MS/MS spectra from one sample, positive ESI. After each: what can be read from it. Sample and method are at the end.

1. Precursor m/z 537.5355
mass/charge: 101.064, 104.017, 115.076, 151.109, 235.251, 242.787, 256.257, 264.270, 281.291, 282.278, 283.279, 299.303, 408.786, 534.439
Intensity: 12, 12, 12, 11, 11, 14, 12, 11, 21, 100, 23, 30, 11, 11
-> Tentative composition C34H69N2O2+. Much of the strong signal is not assigned to this ion. Retention 635 s.

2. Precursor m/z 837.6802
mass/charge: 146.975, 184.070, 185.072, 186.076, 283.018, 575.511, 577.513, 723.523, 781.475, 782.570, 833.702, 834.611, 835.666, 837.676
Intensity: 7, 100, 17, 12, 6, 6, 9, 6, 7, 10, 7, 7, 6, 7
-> Tentative composition C49H94N2O6P+. A better scan would help confirm this. Retention 544 s.

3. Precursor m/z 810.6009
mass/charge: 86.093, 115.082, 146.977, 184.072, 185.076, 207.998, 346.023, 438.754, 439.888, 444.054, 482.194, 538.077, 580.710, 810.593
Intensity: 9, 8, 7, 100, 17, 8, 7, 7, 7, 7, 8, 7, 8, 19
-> Likely the lipid PC 38:4 (C46H84NO8P, [M+H]+). (p = 0.78). Retention 413 s.

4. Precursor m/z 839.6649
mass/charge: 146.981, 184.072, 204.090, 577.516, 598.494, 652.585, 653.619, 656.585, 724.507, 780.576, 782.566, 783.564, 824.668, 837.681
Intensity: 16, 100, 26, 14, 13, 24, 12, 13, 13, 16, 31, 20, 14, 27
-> Tentative composition C48H92N2O7P+. A better scan would help confirm this. Retention 504 s.

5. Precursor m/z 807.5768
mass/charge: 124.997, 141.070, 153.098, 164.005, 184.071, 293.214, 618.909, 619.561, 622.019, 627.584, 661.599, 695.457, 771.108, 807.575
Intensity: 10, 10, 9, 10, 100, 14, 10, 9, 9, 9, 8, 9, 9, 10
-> Tentatively the lipid PC 38:6 (C46H80NO8P, [M+H]+). What was isolated is the M+1 isotope of that ion. (p = 0.55). Retention 422 s.

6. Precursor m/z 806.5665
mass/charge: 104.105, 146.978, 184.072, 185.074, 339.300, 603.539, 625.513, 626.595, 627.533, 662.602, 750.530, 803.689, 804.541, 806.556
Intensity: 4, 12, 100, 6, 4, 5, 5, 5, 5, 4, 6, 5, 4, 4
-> Ion C46H81NO8P+, likely [M+H]+ of C46H80NO8P; structure open. (p = 0.74). Retention 475 s.

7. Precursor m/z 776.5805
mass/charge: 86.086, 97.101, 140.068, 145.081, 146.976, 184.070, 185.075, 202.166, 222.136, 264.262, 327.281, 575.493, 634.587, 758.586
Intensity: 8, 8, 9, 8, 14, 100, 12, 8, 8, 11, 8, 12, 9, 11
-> Tentative composition C42H83NO9P+. Retention 479 s.

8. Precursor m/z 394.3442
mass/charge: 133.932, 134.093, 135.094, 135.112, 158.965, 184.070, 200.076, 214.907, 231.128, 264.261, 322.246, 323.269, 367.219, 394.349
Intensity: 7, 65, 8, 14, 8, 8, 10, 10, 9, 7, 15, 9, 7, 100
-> Tentative composition C28H44N+. A better scan would help confirm this. Much of the strong signal is not assigned to this ion. Retention 635 s.

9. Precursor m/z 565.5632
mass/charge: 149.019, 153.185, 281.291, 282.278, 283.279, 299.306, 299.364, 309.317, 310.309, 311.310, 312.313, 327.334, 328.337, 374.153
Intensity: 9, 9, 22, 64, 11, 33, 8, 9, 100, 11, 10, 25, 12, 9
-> Tentatively N-[2-(hexadecanoylamino)ethyl]octadecanamide, CCCCCCCCCCCCCCCCCC(=O)NCCNC(=O)CCCCCCCCCCCCCCC or a related isomer (C36H72N2O2, [M+H]+). A better scan would help confirm this. (p = 0.69). Retention 642 s.
Ranked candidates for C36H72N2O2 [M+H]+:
- 0.69 N-[2-(hexadecanoylamino)ethyl]octadecanamide, CCCCCCCCCCCCCCCCCC(=O)NCCNC(=O)CCCCCCCCCCCCCCC
- 0.31 other

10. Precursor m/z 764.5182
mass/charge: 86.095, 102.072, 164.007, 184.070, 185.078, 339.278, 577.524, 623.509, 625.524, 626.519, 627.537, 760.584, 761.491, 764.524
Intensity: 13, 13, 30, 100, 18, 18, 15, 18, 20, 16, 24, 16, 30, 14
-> Tentative composition C43H75NO8P+. Retention 747 s.

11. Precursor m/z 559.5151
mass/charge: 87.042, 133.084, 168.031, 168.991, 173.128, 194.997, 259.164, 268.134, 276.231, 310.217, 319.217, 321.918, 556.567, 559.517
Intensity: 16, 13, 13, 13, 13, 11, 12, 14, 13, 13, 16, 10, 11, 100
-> Tentative composition C34H68N2NaO2+. This ion alone may not settle the call. Retention 674 s.

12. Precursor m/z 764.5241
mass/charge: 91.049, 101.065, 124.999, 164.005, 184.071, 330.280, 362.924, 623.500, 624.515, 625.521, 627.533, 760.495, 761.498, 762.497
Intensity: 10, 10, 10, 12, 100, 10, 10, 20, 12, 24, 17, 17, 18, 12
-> Mass differences fit C2H8NO4P to 623.500. Tentative composition C43H75NO8P+. Class: Glycerophospholipids. (p = 0.83). Retention 760 s.

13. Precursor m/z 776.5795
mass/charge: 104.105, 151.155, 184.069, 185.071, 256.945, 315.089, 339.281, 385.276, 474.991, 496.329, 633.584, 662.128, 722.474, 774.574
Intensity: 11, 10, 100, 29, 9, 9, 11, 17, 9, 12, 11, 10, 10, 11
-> Tentative composition C42H83NO9P+. Retention 460 s.

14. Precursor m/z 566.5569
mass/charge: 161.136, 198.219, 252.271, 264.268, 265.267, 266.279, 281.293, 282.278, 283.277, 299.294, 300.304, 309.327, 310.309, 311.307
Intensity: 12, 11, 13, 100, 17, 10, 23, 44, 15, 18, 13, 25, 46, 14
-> Ranked ion formulas (unconfirmed): C35H72N3O2+, score 0.21. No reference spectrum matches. Retention 669 s.

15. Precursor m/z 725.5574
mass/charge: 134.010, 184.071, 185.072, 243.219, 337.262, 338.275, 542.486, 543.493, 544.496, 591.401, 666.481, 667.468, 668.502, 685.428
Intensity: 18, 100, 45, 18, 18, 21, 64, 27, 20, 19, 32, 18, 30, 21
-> Mass differences fit C3H9N to 666.481. Tentative composition C41H78N2O6P+. (p = 0.57). Retention 524 s.

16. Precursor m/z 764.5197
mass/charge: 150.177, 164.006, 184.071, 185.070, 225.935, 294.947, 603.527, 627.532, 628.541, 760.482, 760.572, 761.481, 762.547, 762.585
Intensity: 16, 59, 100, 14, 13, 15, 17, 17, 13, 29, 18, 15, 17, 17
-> Tentative composition C43H75NO8P+. Retention 765 s.

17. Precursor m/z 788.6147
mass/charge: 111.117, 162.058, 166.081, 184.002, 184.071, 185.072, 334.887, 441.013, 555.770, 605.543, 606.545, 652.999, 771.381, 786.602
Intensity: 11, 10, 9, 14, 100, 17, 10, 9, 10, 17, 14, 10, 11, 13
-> Ion C44H87NO8P+, likely [M+H]+ of C44H86NO8P; structure open. (p = 0.74). Retention 378 s.

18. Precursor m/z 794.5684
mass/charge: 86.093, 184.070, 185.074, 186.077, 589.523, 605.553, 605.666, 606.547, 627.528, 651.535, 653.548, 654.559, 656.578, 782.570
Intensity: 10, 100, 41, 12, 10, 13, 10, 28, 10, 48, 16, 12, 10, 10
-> Mass differences fit C2H8NO4P to 653.548. Tentative composition C45H81NO8P+. Retention 572 s.

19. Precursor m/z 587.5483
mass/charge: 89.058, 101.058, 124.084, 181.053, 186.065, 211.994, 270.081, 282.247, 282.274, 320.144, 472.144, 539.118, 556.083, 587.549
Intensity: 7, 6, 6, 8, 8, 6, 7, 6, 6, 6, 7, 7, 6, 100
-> Tentative composition C36H72N2NaO2+. This ion alone may not settle the call. Retention 637 s.

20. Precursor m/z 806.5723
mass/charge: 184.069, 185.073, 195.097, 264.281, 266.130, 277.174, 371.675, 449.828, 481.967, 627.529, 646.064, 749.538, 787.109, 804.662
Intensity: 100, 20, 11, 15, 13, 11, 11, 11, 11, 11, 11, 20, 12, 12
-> Tentative composition C46H81NO8P+. Retention 405 s.

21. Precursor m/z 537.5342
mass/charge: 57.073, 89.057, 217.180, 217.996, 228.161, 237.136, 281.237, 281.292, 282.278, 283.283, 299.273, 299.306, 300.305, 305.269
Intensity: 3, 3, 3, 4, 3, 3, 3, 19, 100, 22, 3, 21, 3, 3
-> Tentatively N-[2-(hexadecanoylamino)ethyl]hexadecanamide, CCCCCCCCCCCCCCCC(=O)NCCNC(=O)CCCCCCCCCCCCCCC or a related isomer (C34H68N2O2, [M+H]+). (p = 0.64). Retention 641 s.
Ranked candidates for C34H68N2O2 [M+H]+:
- 0.64 N-[2-(hexadecanoylamino)ethyl]hexadecanamide, CCCCCCCCCCCCCCCC(=O)NCCNC(=O)CCCCCCCCCCCCCCC
- 0.36 other

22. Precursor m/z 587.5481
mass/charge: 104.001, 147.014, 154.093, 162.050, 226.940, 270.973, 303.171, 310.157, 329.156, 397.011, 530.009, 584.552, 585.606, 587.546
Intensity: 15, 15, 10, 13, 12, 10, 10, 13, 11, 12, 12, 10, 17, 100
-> Tentative composition C36H72N2NaO2+. This ion alone may not settle the call. Retention 728 s.

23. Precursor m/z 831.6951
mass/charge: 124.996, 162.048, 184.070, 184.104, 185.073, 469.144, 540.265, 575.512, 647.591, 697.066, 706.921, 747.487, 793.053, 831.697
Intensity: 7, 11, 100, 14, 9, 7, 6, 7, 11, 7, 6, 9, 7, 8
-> Tentative composition C47H96N2O7P+. Retention 423 s.

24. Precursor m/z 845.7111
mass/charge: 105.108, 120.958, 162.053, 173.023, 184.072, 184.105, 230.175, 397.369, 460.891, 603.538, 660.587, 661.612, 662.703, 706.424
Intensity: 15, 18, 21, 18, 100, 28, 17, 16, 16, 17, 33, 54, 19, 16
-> Tentatively the lipid PC O-40:2 (C48H94NO7P, [M+NH4]+). Retention 434 s.

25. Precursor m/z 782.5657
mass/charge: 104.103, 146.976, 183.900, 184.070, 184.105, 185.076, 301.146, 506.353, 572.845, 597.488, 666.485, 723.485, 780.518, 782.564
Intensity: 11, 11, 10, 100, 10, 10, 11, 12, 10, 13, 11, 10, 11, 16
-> Tentative composition C44H81NO8P+. A better scan would help confirm this. Retention 443 s.

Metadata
Acquired on: maXis
Run details: run type: blank
Study: 3D WinCF Tubes
Repository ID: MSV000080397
